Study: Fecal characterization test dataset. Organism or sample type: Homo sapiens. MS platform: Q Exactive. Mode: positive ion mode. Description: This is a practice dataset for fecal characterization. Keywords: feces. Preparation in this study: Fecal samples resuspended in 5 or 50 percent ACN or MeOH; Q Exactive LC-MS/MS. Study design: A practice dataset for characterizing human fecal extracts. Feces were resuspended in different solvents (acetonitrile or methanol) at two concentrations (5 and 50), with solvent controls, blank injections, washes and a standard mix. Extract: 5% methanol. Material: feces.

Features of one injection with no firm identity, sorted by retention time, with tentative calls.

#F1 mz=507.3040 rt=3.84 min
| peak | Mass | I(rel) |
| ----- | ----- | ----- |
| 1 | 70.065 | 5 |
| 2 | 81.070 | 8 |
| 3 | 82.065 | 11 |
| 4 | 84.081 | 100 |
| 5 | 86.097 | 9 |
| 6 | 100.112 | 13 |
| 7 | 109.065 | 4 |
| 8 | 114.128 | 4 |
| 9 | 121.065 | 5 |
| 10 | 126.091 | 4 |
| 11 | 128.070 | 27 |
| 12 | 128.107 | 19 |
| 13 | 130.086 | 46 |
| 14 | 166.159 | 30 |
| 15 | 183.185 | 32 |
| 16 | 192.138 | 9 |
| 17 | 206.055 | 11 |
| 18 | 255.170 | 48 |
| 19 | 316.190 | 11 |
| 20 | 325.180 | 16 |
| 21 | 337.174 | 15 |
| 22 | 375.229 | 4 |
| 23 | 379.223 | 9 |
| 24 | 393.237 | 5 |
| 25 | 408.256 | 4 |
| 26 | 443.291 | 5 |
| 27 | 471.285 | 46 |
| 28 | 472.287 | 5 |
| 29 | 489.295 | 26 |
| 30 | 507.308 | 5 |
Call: Precursor loses H2O to 489.295. Fragments with one fitting formula: 166.159 C11H20N+, 130.086 C6H12NO2+, 128.107 C7H14NO+, 128.070 C6H10NO2+, 121.065 C8H9O+, 100.112 C6H14N+, 86.097 C5H12N+, 84.081 C5H10N+, 82.065 C5H8N+, 81.070 C6H9+.

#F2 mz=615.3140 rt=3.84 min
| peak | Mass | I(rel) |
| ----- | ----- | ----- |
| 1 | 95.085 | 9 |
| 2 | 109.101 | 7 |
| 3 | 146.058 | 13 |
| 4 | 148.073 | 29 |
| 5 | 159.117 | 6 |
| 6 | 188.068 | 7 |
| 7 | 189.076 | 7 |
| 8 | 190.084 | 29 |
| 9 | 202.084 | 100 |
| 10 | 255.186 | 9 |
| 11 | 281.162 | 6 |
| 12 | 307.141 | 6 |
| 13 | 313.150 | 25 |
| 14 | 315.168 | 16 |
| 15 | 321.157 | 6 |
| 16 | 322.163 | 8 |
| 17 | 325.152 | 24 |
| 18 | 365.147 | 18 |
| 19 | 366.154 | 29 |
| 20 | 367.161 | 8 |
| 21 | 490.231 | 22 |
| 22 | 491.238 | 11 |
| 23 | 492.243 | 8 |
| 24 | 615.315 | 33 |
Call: Tentatively Urobilinogen, CCC1=C(C)C(Cc2[nH]c(Cc3[nH]c(CC4NC(=O)C(C)=C4CC)c(C)c3CCC(=O)O)c(CCC(=O)O)c2C)NC1=O (C33H44N4O6, [M+Na]+). Likely class: Tetrapyrroles and derivatives. Confidence 0.62.
Possible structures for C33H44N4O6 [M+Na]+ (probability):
- Urobilinogen, CCC1=C(C)C(Cc2[nH]c(Cc3[nH]c(CC4NC(=O)C(C)=C4CC)c(C)c3CCC(=O)O)c(CCC(=O)O)c2C)NC1=O: 62%
- CCC1=C(C)C(Cc2[nH]c(Cc3[nH]c(CC4NC(=O)C(CC)=C4C)c(C)c3CCC(=O)O)c(CCC(=O)O)c2C)NC1=O: 4%
- none of these: 34%
Assigned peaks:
- 95.085 = C7H11+
- 109.101 = C8H13+
- 146.058 = C7H9NNaO+
- 148.073 = C7H11NNaO+
- 159.117 = C12H15+
- 188.068 = C9H11NNaO2+
- 190.084 = C9H13NNaO2+
- 202.084 = C10H13NNaO2+
- 255.186 = C17H23N2+
- 281.162 = C16H22N2NaO+
- 313.150 = C13H21N4O5+
- 315.168 = C16H24N2NaO3+
- 321.157 = C18H22N2NaO2+
- 322.163 = C15H25NNaO5+
- 365.147 = C19H22N2NaO4+
- 367.161 = C16H23N4O6+
- 490.231 = C26H33N3NaO5+
- 491.238 = C26H34N3NaO5+•
- 615.315 = C33H44N4NaO6+ (precursor)

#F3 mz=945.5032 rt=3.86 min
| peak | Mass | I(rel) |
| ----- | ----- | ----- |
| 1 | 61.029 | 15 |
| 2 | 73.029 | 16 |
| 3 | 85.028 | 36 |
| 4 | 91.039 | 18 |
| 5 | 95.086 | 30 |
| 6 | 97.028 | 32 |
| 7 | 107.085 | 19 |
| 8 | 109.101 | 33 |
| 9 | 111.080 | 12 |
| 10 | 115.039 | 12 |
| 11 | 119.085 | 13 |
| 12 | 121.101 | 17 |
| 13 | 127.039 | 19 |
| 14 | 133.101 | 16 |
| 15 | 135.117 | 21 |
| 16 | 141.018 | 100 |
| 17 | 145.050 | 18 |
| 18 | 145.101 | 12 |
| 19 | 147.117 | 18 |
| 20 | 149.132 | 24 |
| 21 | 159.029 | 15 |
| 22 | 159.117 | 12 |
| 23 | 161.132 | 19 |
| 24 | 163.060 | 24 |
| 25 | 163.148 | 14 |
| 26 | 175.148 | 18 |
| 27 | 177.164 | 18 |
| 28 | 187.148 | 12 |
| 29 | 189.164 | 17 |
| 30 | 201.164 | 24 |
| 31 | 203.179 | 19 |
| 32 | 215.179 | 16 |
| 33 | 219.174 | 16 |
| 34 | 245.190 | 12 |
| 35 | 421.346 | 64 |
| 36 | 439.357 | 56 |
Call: Likely formula C47H76O19 ([M+H]+, ion C47H77O19+). Confidence 0.99.
Possible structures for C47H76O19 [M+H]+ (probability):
- Kudzusaponin SA2, CC1(C)CC2C3=CCC4C5(C)CCC(OC6OC(C(=O)O)C(O)C(O)C6OC6OC(CO)C(O)C(O)C6O)C(C)(CO)C5CCC4(C)C3(C)CCC2(C)C(OC2OCC(O)C(O)C2O)C1O: 15%
- none of these: 85%
Assigned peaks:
- 61.029 = C2H5O2+
- 73.029 = C3H5O2+
- 85.028 = C4H5O2+
- 91.039 = C3H7O3+
- 95.086 = C7H11+
- 97.028 = C5H5O2+
- 107.085 = C8H11+
- 109.101 = C8H13+
- 111.080 = C7H11O+
- 115.039 = C5H7O3+
- 119.085 = C9H11+
- 121.101 = C9H13+
- 127.039 = C6H7O3+
- 133.101 = C10H13+
- 135.117 = C10H15+
- 141.018 = C6H5O4+
- 145.050 = C6H9O4+
- 145.101 = C11H13+
- 147.117 = C11H15+
- 149.132 = C11H17+
- 159.029 = C6H7O5+
- 159.117 = C12H15+
- 161.132 = C12H17+
- 163.060 = C6H11O5+
- 163.148 = C12H19+
- 175.148 = C13H19+
- 177.164 = C13H21+
- 187.148 = C14H19+
- 189.164 = C14H21+
- 201.164 = C15H21+
- 203.179 = C15H23+
- 215.179 = C16H23+
- 219.174 = C15H23O+
- 245.190 = C17H25O+
- 421.346 = C30H45O+
- 439.357 = C30H47O2+

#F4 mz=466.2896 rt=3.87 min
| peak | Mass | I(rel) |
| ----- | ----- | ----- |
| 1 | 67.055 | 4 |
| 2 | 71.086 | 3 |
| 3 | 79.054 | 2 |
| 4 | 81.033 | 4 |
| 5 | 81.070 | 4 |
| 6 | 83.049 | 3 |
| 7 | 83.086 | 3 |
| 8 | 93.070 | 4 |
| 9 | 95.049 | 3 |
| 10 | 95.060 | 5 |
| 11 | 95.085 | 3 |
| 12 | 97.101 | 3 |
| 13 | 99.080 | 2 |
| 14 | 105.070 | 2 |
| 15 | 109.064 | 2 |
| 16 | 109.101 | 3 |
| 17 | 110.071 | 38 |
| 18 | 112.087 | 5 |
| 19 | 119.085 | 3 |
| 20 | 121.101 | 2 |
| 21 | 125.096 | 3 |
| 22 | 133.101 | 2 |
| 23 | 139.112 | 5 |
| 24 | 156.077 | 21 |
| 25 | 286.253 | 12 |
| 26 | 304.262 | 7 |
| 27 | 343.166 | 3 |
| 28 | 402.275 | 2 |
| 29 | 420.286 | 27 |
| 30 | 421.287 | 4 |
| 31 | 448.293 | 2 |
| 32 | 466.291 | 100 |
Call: Tentative composition C24H40N3O6+. Confidence 0.64.
Assigned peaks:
- 67.055 = C5H7+
- 71.086 = C5H11+
- 79.054 = C6H7+
- 81.033 = C5H5O+
- 81.070 = C6H9+
- 83.049 = C5H7O+
- 83.086 = C6H11+
- 93.070 = C7H9+
- 95.049 = C6H7O+
- 95.060 = C5H7N2+
- 95.085 = C7H11+
- 97.101 = C7H13+
- 99.080 = C6H11O+
- 105.070 = C8H9+
- 109.064 = C7H9O+
- 109.101 = C8H13+
- 110.071 = C5H8N3+
- 112.087 = C5H10N3+
- 119.085 = C9H11+
- 121.101 = C9H13+
- 125.096 = C8H13O+
- 133.101 = C10H13+
- 139.112 = C9H15O+
- 156.077 = C6H10N3O2+
- 286.253 = C20H32N+
- 304.262 = C20H34NO+
- 402.275 = C23H36N3O3+ (loss of CH2O2 + H2O)
- 420.286 = C23H38N3O4+ (loss of CH2O2)
- 466.291 = C24H40N3O6+ (precursor)

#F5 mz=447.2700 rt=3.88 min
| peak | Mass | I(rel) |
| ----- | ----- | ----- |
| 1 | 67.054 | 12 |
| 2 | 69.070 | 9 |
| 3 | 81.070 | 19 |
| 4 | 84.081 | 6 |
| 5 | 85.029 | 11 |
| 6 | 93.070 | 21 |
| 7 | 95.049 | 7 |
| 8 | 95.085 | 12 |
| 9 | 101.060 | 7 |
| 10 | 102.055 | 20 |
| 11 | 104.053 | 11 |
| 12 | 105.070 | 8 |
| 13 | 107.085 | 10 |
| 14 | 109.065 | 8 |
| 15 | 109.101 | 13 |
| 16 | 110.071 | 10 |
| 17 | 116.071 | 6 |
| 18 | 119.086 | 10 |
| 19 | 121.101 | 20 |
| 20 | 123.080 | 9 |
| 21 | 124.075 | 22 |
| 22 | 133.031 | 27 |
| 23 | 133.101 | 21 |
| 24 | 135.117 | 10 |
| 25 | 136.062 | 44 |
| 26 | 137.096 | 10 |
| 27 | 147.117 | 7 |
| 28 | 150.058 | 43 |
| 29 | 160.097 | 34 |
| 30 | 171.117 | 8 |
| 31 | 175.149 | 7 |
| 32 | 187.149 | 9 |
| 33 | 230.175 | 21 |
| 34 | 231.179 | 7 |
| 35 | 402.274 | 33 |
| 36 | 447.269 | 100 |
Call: Fragments with one fitting formula: 171.117 C13H15+, 160.097 C7H14NO3+, 147.117 C11H15+, 137.096 C9H13O+, 135.117 C10H15+, 133.101 C10H13+, 124.075 C7H10NO+, 121.101 C9H13+, 119.086 C9H11+, 116.071 C5H10NO2+, 110.071 C5H8N3+, 109.101 C8H13+, 109.065 C7H9O+, 107.085 C8H11+, 105.070 C8H9+, 102.055 C4H8NO2+, 101.060 C5H9O2+, 95.085 C7H11+, 95.049 C6H7O+, 93.070 C7H9+, 85.029 C4H5O2+, 84.081 C5H10N+, 81.070 C6H9+, 69.070 C5H9+, 67.054 C5H7+.

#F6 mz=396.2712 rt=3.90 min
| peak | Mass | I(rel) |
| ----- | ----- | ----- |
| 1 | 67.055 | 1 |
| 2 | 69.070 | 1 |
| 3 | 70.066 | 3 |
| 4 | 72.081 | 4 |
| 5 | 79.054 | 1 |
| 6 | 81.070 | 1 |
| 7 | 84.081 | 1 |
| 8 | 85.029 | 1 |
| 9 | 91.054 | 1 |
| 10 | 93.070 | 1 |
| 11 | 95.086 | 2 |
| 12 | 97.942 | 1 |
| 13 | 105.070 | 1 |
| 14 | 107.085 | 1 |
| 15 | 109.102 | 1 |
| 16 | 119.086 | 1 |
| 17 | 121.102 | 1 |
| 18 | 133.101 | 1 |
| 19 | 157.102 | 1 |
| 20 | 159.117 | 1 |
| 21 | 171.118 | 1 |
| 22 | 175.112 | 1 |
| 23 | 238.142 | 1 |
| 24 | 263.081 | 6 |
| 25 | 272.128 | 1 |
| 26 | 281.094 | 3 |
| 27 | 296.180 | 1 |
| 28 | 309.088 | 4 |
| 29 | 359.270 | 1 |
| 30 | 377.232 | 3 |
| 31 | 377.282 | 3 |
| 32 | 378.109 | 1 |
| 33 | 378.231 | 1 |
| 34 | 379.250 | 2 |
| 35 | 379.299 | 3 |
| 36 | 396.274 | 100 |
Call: Fragments with one fitting formula: 159.117 C12H15+, 133.101 C10H13+, 121.102 C9H13+, 119.086 C9H11+, 109.102 C8H13+, 107.085 C8H11+, 105.070 C8H9+, 95.086 C7H11+, 93.070 C7H9+, 91.054 C7H7+, 85.029 C4H5O2+, 84.081 C5H10N+, 81.070 C6H9+, 79.054 C6H7+, 72.081 C4H10N+, 70.066 C4H8N+, 69.070 C5H9+, 67.055 C5H7+.

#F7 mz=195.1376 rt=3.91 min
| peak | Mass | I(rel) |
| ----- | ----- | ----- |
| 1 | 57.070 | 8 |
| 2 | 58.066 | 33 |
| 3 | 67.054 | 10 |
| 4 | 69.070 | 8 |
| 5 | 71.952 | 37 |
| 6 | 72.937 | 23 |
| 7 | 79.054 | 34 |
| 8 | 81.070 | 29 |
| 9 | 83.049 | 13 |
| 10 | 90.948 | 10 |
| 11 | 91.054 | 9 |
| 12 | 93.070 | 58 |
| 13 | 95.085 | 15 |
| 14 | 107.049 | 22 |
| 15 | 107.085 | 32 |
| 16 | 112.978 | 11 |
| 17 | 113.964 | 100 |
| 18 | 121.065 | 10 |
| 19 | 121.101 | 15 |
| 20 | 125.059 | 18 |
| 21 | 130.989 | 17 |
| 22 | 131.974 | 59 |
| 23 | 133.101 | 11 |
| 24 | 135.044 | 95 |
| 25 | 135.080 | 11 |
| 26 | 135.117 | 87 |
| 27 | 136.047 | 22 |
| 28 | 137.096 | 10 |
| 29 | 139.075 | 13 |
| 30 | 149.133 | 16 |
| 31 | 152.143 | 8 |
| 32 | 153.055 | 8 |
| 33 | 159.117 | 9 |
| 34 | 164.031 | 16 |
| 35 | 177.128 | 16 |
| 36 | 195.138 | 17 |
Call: The ion is C12H19O2+. Possibly formed in the source.

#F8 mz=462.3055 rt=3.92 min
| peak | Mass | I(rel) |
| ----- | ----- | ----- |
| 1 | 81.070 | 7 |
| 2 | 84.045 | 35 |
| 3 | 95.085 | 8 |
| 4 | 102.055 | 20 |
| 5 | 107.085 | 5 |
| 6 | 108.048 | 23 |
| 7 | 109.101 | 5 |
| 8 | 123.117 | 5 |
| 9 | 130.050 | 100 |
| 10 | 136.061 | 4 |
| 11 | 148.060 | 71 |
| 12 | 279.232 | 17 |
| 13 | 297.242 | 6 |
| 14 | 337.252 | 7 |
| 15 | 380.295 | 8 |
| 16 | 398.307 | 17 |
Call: Likely formula C23H43NO8 ([M+H]+, ion C23H44NO8+). Confidence 0.79.
Possible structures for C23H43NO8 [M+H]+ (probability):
- O=C(O)CCC(NC(=O)CCCCCCCC(O)C(O)CCCCCCCCO)C(=O)O (in silico): 15%
- none of these: 85%
Assigned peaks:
- 81.070 = C6H9+
- 84.045 = C4H6NO+
- 95.085 = C7H11+
- 102.055 = C4H8NO2+
- 107.085 = C8H11+
- 109.101 = C8H13+
- 123.117 = C9H15+
- 130.050 = C5H8NO3+
- 136.061 = C4H10NO4+
- 148.060 = C5H10NO4+
- 279.232 = C18H31O2+
- 297.242 = C18H33O3+

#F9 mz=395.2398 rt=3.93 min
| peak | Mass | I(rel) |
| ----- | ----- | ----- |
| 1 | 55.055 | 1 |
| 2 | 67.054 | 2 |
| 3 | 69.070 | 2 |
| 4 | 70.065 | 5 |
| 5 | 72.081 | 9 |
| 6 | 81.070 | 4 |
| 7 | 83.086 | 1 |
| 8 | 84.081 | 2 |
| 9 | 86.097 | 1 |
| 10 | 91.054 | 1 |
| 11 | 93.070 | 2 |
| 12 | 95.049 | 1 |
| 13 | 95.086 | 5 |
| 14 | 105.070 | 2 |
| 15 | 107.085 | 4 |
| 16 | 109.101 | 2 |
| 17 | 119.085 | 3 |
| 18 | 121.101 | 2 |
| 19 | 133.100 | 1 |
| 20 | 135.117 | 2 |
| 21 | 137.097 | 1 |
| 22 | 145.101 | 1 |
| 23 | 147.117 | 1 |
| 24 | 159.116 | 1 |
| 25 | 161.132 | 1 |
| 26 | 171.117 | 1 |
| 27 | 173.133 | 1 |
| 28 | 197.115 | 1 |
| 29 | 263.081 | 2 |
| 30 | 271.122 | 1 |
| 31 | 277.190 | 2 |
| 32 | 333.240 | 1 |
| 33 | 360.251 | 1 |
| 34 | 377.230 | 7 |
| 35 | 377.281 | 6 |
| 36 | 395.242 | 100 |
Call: Precursor loses H2O to 377.230. Fragments with one fitting formula: 173.133 C13H17+, 171.117 C13H15+, 161.132 C12H17+, 159.116 C12H15+, 147.117 C11H15+, 145.101 C11H13+, 135.117 C10H15+, 121.101 C9H13+, 119.085 C9H11+, 109.101 C8H13+, 107.085 C8H11+, 105.070 C8H9+, 95.086 C7H11+, 95.049 C6H7O+, 93.070 C7H9+, 91.054 C7H7+, 86.097 C5H12N+, 84.081 C5H10N+, 83.086 C6H11+, 81.070 C6H9+, 72.081 C4H10N+, 70.065 C4H8N+, 69.070 C5H9+, 67.054 C5H7+, 55.055 C4H7+.

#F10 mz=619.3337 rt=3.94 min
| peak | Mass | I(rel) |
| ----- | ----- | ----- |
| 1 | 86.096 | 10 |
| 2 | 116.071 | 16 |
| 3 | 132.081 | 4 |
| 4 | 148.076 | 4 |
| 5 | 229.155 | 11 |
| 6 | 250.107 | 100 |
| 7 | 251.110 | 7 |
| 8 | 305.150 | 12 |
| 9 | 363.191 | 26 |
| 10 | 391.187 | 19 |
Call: Fragments with one fitting formula: 116.071 C5H10NO2+, 86.096 C5H12N+.

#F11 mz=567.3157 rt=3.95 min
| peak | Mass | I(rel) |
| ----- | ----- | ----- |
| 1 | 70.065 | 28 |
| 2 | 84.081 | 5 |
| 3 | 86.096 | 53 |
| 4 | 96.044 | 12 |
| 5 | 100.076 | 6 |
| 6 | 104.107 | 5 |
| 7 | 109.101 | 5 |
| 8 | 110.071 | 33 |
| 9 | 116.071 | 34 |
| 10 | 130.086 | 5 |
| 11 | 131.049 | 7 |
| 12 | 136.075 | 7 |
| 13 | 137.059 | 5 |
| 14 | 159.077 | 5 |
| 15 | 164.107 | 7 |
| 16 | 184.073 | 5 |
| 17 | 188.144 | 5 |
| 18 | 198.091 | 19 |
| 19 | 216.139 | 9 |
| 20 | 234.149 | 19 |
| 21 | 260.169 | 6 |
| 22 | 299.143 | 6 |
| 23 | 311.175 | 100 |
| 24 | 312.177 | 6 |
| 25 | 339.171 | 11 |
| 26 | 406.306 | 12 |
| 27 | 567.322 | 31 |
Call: Fragments with one fitting formula: 164.107 C10H14NO+, 136.075 C8H10NO+, 130.086 C6H12NO2+, 116.071 C5H10NO2+, 110.071 C5H8N3+, 100.076 C5H10NO+, 96.044 C5H6NO+, 86.096 C5H12N+, 70.065 C4H8N+.

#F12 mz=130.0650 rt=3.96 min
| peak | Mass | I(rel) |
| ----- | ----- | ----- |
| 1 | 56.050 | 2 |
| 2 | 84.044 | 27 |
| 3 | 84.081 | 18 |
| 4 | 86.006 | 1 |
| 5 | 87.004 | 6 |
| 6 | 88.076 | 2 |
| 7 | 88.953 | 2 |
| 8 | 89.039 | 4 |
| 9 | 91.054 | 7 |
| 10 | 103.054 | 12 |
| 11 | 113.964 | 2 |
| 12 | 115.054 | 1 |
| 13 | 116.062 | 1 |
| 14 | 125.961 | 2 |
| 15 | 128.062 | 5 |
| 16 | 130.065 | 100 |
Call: Tentative composition C9H8N+.

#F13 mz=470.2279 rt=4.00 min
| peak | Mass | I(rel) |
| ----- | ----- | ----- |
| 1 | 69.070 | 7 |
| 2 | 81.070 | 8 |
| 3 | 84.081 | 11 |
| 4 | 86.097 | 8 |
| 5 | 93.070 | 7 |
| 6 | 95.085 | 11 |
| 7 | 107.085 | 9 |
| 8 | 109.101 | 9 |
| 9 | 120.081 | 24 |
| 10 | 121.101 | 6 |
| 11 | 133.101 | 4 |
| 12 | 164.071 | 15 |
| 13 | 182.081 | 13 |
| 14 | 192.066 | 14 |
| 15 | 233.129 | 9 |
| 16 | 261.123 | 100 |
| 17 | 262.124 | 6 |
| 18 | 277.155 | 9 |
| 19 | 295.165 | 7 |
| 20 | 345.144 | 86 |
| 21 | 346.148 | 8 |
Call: Tentative composition C25H32N3O6+. Confidence 0.59.
Assigned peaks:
- 69.070 = C5H9+
- 81.070 = C6H9+
- 84.081 = C5H10N+
- 86.097 = C5H12N+
- 93.070 = C7H9+
- 95.085 = C7H11+
- 107.085 = C8H11+
- 109.101 = C8H13+
- 120.081 = C8H10N+
- 121.101 = C9H13+
- 133.101 = C10H13+
- 164.071 = C9H10NO2+
- 182.081 = C9H12NO3+
- 192.066 = C10H10NO3+
- 233.129 = C13H17N2O2+
- 261.123 = C14H17N2O3+
- 277.155 = C15H21N2O3+
- 295.165 = C15H23N2O4+
- 345.144 = C18H21N2O5+

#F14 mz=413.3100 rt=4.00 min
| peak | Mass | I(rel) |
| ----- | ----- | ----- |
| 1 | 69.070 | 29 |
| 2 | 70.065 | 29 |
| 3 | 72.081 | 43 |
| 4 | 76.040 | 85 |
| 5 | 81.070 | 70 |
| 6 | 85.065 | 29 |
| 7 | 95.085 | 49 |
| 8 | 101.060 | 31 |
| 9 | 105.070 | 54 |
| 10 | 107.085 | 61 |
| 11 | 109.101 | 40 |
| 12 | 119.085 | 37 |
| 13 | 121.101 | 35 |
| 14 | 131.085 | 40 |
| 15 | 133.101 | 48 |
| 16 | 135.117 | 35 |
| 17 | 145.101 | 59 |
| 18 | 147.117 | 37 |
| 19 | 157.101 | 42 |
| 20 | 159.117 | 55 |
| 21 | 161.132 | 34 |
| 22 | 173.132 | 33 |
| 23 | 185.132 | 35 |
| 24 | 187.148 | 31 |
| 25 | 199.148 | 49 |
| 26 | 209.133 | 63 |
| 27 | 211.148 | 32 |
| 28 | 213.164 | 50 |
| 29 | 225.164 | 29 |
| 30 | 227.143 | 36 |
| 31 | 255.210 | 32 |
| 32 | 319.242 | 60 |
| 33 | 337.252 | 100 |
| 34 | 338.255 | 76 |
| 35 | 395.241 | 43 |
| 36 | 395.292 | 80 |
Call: Fragments with one fitting formula: 173.132 C13H17+, 161.132 C12H17+, 159.117 C12H15+, 157.101 C12H13+, 147.117 C11H15+, 145.101 C11H13+, 135.117 C10H15+, 133.101 C10H13+, 131.085 C10H11+, 121.101 C9H13+, 119.085 C9H11+, 109.101 C8H13+, 107.085 C8H11+, 105.070 C8H9+, 101.060 C5H9O2+, 95.085 C7H11+, 85.065 C5H9O+, 81.070 C6H9+, 76.040 C2H6NO2+, 72.081 C4H10N+, 70.065 C4H8N+, 69.070 C5H9+.

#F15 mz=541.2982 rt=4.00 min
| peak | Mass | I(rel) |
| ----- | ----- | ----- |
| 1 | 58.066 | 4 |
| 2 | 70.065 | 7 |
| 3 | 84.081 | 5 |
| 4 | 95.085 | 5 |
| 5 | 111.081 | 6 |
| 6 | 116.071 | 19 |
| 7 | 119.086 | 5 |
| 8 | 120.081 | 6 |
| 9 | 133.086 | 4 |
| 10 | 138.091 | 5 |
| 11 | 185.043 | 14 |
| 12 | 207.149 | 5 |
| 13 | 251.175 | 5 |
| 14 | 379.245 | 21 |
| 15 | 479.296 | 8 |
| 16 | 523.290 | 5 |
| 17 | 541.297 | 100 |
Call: Precursor loses H2O to 523.290, C6H10O5 to 379.245. Fragments with one fitting formula: 133.086 C6H13O3+, 120.081 C8H10N+, 119.086 C9H11+, 116.071 C5H10NO2+, 111.081 C7H11O+, 95.085 C7H11+, 84.081 C5H10N+, 70.065 C4H8N+, 58.066 C3H8N+. Tentative formulas, best first: C27H42N4NaO6+ (100% of fragment height).

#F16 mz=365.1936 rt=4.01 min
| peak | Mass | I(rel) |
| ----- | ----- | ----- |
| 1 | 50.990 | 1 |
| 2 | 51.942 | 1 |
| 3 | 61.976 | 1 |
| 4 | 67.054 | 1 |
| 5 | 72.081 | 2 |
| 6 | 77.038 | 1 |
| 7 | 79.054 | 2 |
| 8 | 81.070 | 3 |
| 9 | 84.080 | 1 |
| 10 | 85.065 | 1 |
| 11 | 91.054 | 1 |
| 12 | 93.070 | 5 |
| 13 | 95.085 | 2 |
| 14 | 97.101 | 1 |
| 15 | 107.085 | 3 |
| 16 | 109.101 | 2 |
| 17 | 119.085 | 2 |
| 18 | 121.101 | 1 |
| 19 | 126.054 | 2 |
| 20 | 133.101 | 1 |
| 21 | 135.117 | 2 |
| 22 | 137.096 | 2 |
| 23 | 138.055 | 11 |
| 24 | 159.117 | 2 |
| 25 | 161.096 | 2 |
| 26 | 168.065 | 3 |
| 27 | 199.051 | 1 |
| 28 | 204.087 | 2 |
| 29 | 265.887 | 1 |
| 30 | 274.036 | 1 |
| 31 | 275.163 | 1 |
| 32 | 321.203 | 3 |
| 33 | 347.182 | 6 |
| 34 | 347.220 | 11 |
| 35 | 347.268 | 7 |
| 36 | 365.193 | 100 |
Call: Tentative composition C18H30NaO6+. The call may need more than this one scan. Confidence 0.73.
Assigned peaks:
- 67.054 = C5H7+
- 77.038 = C6H5+
- 79.054 = C6H7+
- 81.070 = C6H9+
- 85.065 = C5H9O+
- 91.054 = C7H7+
- 93.070 = C7H9+
- 95.085 = C7H11+
- 97.101 = C7H13+
- 107.085 = C8H11+
- 109.101 = C8H13+
- 119.085 = C9H11+
- 121.101 = C9H13+
- 133.101 = C10H13+
- 135.117 = C10H15+
- 137.096 = C9H13O+
- 159.117 = C12H15+
- 161.096 = C11H13O+
- 275.163 = C15H24NaO3+ (loss of C3H6O3)
- 321.203 = C17H30NaO4+ (loss of CO2)
- 347.182 = C18H28NaO5+ (loss of H2O)
- 365.193 = C18H30NaO6+ (precursor)
